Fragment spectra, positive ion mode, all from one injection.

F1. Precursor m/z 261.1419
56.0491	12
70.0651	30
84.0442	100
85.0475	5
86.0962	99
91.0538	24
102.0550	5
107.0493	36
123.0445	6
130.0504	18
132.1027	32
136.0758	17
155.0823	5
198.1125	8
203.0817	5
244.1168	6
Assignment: Small ions: 86.0962 C5H12N+, 70.0651 C4H8N+, 56.0491 C3H6N+. Often a marker: 86.0962 (leucine or isoleucine immonium), 70.0651 (proline immonium); isomers are possible. Formula: undetermined. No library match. RT = 3.1 min

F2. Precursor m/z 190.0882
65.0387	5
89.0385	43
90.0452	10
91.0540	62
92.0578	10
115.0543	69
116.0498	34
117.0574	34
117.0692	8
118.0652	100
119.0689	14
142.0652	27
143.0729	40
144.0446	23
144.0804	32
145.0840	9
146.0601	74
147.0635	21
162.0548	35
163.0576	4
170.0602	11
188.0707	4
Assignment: C11H12NO2+; most likely C11H11NO2 as [M+H]+. No structure assigned. Estimated probability 0.80. RT = 3.3 min.
Fragment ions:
  65.0387 C5H5+
  89.0385 C7H5+
  91.0540 C7H7+ loss of C4H5NO2
  115.0543 C9H7+ loss of C2H5NO2
  116.0498 C8H6N+ loss of C3H6O2
  117.0692 C9H9+ loss of C2H3NO2
  118.0652 C8H8N+ loss of C3H4O2
  142.0652 C10H8N+ loss of CH4O2
  144.0446 C9H6NO+ loss of C2H6O
  144.0804 C10H10N+ loss of CH2O2
  146.0601 C9H8NO+ loss of C2H4O
  162.0548 C9H8NO2+ loss of C2H4

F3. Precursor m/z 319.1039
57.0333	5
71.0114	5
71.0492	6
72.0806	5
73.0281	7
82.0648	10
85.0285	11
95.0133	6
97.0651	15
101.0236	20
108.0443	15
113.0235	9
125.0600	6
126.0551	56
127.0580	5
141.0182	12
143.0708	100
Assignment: C13H19O9+; most likely C13H18O9 as [M+H]+. No structure assigned. Estimated probability 0.84. RT = 3.5 min.
Chance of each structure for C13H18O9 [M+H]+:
  0.11 CCC1OC(C)=C(OC2OC(C(=O)O)C(O)C(O)C2O)C1=O (in silico)
  0.04 CC1=C(OC2OC(C(=O)O)C(O)C(O)C2O)C(=O)CC(C)O1 (in silico)
  0.85 something else
Fragment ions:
  57.0333 C3H5O+
  71.0114 C3H3O2+
  71.0492 C4H7O+
  73.0281 C3H5O2+
  85.0285 C4H5O2+
  95.0133 C5H3O2+
  97.0651 C6H9O+
  101.0236 C4H5O3+
  113.0235 C5H5O3+
  125.0600 C7H9O2+
  141.0182 C6H5O4+
  143.0708 C7H11O3+

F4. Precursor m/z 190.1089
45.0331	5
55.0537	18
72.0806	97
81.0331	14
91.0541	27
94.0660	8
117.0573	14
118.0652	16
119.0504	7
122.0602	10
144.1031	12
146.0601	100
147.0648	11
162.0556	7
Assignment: Ion formula C8H16NO4+; adduct and structure open. Likely class: Carboxylic acids and derivatives. Estimated probability 1.00. RT = 3.5 min.
Fragment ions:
  45.0331 C2H5O+
  55.0537 C4H7+
  72.0806 C4H10N+
  81.0331 C5H5O+
  91.0541 C7H7+ loss of CH9NO4
  94.0660 C6H8N+ loss of C2H8O4
  118.0652 C8H8N+ loss of H8O4
  119.0504 C8H7O+ loss of H9NO3
  122.0602 C7H8NO+ loss of CH8O3
  144.1031 C7H14NO2+ loss of CH2O2

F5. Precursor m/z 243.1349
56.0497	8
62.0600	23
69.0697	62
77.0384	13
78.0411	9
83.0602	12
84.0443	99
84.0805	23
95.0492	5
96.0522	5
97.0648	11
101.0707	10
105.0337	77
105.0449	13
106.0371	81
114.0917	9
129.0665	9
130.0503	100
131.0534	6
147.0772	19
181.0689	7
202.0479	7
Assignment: Ion formula probably C11H19N2O4+. Estimated probability 0.66. RT = 3.7 min.
Fragment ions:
  56.0497 C3H6N+
  62.0600 C2H8NO+
  69.0697 C5H9+
  77.0384 C6H5+
  83.0602 C4H7N2+
  84.0443 C4H6NO+
  84.0805 C5H10N+
  95.0492 C6H7O+
  97.0648 C6H9O+
  101.0707 C4H9N2O+
  105.0337 C7H5O+
  105.0449 C6H5N2+
  114.0917 C6H12NO+
  129.0665 C5H9N2O2+
  130.0503 C5H8NO3+
  147.0772 C5H11N2O3+ loss of C6H8O

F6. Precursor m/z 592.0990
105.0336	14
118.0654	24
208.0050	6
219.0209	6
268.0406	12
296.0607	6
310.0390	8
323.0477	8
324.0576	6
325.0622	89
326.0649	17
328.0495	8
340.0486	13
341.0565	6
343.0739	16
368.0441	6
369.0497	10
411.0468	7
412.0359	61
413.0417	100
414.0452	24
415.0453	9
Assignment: Mass differences fit C6H12O6 to 412.0359. Small ions: 118.0654 C8H8N+. Tentative formulas, best first: C25H22NO16+ (score 0.22, explains 100%); C22H26NO16S+ (score 0.14, explains 100%). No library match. RT = 3.7 min

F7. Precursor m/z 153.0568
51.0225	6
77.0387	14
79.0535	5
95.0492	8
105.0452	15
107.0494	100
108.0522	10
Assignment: C8H9O3+; most likely C8H8O3 as [M+H]+. No structure assigned. Estimated probability 0.89. RT = 3.9 min.
Fragment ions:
  51.0225 C4H3+
  77.0387 C6H5+ loss of C2H4O3
  79.0535 C6H7+ loss of C2H2O3
  95.0492 C6H7O+ loss of C2H2O2
  107.0494 C7H7O+ loss of CH2O2

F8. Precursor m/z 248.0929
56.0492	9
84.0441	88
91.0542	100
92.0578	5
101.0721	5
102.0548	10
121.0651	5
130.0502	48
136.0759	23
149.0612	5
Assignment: [M+H-H2O]+ of C13H15NO5; a weak lead is N-Phenylacetylglutamic acid, O=C(O)CCC(NC(=O)Cc1ccccc1)C(=O)O or something close to it. Estimated probability 0.61. RT = 3.9 min.
Chance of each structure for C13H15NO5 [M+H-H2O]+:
  0.44 N-Phenylacetylglutamic acid, O=C(O)CCC(NC(=O)Cc1ccccc1)C(=O)O
  0.56 something else
Fragment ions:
  56.0492 C3H6N+
  84.0441 C4H6NO+
  91.0542 C7H7+
  102.0548 C4H8NO2+
  121.0651 C8H9O+
  130.0502 C5H8NO3+
  136.0759 C8H10NO+
  149.0612 C9H9O2+ loss of C4H5NO2

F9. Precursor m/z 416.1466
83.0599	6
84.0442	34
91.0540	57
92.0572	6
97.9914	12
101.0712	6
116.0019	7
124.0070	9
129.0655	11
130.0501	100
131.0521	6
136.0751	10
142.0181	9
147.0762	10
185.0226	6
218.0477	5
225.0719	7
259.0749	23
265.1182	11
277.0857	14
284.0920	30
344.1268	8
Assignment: Small ions: 130.0501 C5H8NO3+, 101.0712 C4H9N2O+. Formula: undetermined. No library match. RT = 4.0 min

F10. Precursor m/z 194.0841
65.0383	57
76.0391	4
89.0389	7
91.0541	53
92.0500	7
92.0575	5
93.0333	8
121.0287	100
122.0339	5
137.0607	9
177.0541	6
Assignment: Formula: undetermined. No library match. RT = 4.6 min

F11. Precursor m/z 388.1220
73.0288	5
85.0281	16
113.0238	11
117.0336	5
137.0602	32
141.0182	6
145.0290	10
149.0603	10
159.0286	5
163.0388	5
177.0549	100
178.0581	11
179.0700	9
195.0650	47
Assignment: Small ions: 113.0238 C5H5O3+, 73.0288 C3H5O2+. Tentative formulas, best first: C20H19FNO6+ (score 0.12, explains 95%). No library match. RT = 4.6 min

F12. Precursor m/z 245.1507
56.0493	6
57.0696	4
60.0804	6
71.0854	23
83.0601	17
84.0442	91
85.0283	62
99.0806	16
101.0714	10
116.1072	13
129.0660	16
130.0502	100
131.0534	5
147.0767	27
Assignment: Likely hexanoylglutamine, CCCCCC(=O)NC(CCC(N)=O)C(=O)O (C11H20N2O4, [M+H]+). Likely class: Carboxylic acids and derivatives. Estimated probability 0.75. RT = 4.9 min.
Chance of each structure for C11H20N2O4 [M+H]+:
  0.75 hexanoylglutamine, CCCCCC(=O)NC(CCC(N)=O)C(=O)O
  0.25 something else
Fragment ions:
  56.0493 C3H6N+
  57.0696 C4H9+ from *CCCC
  60.0804 C3H10N+
  71.0854 C5H11+ from *CCCCC
  83.0601 C4H7N2+
  84.0442 C4H6NO+
  85.0283 C4H5O2+
  99.0806 C6H11O+ from *C(=O)CCCCC
  101.0714 C4H9N2O+
  116.1072 C6H14NO+ from *NC(=O)CCCCC
  129.0660 C5H9N2O2+
  130.0502 C5H8NO3+ from *C(CCC(N)=O)C(=O)O
  147.0767 C5H11N2O3+ from *NC(CCC(N)=O)C(=O)O

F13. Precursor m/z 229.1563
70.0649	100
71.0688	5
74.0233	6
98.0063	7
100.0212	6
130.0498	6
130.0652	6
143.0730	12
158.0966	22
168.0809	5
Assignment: C11H21N2O3+; most likely C11H20N2O3 as [M+H]+. No structure assigned. Likely class: Carboxylic acids and derivatives. Estimated probability 0.83. RT = 5.0 min.
Fragment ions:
  70.0649 C4H8N+
  74.0233 C2H4NO2+
  130.0498 C5H8NO3+ loss of C6H13N
  130.0652 C9H8N+ loss of C2H13NO3
  158.0966 C11H12N+ loss of H9NO3

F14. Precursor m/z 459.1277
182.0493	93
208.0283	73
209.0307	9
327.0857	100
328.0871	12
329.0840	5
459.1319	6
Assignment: Likely CSc1nc(NC(=O)NC(C(=O)O)C(C)O)c2ncn(C3OC(CO)C(O)C3O)c2n1 (C16H22N6O8S, [M+H]+). Likely class: Purine nucleosides. Estimated probability 0.74. RT = 5.0 min.
Chance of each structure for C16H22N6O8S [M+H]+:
  0.74 CSc1nc(NC(=O)NC(C(=O)O)C(C)O)c2ncn(C3OC(CO)C(O)C3O)c2n1
  0.26 something else

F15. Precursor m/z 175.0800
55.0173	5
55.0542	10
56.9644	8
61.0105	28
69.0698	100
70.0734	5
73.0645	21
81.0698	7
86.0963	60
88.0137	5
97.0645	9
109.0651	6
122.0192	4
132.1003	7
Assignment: Small ions: 69.0698 C5H9+, 55.0542 C4H7+. Formula: undetermined. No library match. RT = 5.1 min

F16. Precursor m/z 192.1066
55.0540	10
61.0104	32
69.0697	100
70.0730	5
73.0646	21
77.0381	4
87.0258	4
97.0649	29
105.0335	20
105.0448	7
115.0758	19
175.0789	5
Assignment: Ion formula probably C8H18NO2S+. A better scan would help confirm this. Estimated probability 0.87. RT = 5.1 min.
Fragment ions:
  55.0540 C4H7+
  61.0104 C2H5S+
  69.0697 C5H9+
  73.0646 C4H9O+
  77.0381 C6H5+
  87.0258 C4H7S+
  97.0649 C6H9O+ loss of C2H9NOS
  115.0758 C6H11O2+ loss of C2H7NS
  175.0789 C8H15O2S+ loss of NH3

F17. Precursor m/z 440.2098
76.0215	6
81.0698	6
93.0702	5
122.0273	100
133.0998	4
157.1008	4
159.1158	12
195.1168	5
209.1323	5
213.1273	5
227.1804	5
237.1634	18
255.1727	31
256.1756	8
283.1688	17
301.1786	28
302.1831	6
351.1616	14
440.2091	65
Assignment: Ion formula probably C22H34NO6S+. Estimated probability 0.68. RT = 5.1 min.
Fragment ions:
  76.0215 C2H6NS+
  81.0698 C6H9+
  93.0702 C7H9+
  122.0273 C3H8NO2S+
  133.0998 C10H13+
  157.1008 C12H13+
  159.1158 C12H15+
  195.1168 C15H15+
  209.1323 C16H17+
  213.1273 C15H17O+
  227.1804 C17H23+
  237.1634 C18H21+
  255.1727 C18H23O+
  283.1688 C19H23O2+
  301.1786 C19H25O3+
  351.1616 C19H27O4S+ loss of C3H7NO2
  440.2091 C22H34NO6S+ precursor

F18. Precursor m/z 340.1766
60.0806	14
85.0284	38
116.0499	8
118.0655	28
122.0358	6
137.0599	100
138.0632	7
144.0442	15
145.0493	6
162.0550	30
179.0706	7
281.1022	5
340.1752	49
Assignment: C17H26NO6+; most likely C17H25NO6 as [M+H]+. No structure assigned. Estimated probability 0.86. RT = 5.6 min.
Chance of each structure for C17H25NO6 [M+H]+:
  0.13 COc1cc(CCC(=O)OC(CC(=O)[O-])C[N+](C)(C)C)ccc1O (in silico)
  0.87 something else
Fragment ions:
  60.0806 C3H10N+
  85.0284 C4H5O2+
  116.0499 C8H6N+
  118.0655 C8H8N+
  137.0599 C8H9O2+
  144.0442 C9H6NO+
  162.0550 C9H8NO2+
  179.0706 C10H11O3+
  281.1022 C14H17O6+ loss of C3H9N
  340.1752 C17H26NO6+ precursor

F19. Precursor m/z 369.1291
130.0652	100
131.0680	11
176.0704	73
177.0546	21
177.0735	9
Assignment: C16H21N2O8+; most likely C16H17NO8 as [M+NH4]+. No structure assigned. Estimated probability 0.78. RT = 6.0 min.
Chance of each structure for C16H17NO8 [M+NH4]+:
  0.13 Indolylacetylglucuronide, O=C(Cc1c[nH]c2ccccc12)OC1OC(C(=O)O)C(O)C(O)C1O
  0.04 O=C(O)Cc1cn(C2OC(C(=O)O)C(O)C(O)C2O)c2ccccc12 (in silico)
  0.83 something else
Fragment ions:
  130.0652 C9H8N+
  176.0704 C10H10NO2+
  177.0546 C10H9O3+

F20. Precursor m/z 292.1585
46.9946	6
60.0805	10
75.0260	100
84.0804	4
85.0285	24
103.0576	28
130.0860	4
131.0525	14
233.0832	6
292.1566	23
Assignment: Ion formula probably C13H26NO4S+. Estimated probability 0.76. RT = 6.4 min.
Fragment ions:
  46.9946 CH3S+
  60.0805 C3H10N+
  75.0260 C3H7S+
  84.0804 C5H10N+
  85.0285 C4H5O2+
  103.0576 C5H11S+
  130.0860 C6H12NO2+
  131.0525 C6H11OS+
  233.0832 C10H17O4S+ loss of C3H9N
  292.1566 C13H26NO4S+ precursor

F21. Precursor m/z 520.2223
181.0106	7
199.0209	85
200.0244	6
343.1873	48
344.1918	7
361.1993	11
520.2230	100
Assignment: Tentative formulas, best first: C23H38NO10S+ (score 0.13, explains 100%). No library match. RT = 6.5 min

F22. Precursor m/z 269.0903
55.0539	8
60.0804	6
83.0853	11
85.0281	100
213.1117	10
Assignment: Small ions: 83.0853 C6H11+, 60.0804 C3H10N+, 55.0539 C4H7+. Tentative formulas, best first: C10H13N4O5+ (score 0.40, explains 89%). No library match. RT = 7.6 min

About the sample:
Organism: Homo sapiens
Acquired on: impact II
Method: reversed-phase, positive mode
Dose: High concentration
Material: urine
Study: MetaboLights MTBLS1572 - GNPS Comparison of Full-Scan, Data-Dependent, and Data-Independent Acquisition Modes in Liquid Chromatography-Mass Spectrometry Based Untargeted Metabolomics.
Accession: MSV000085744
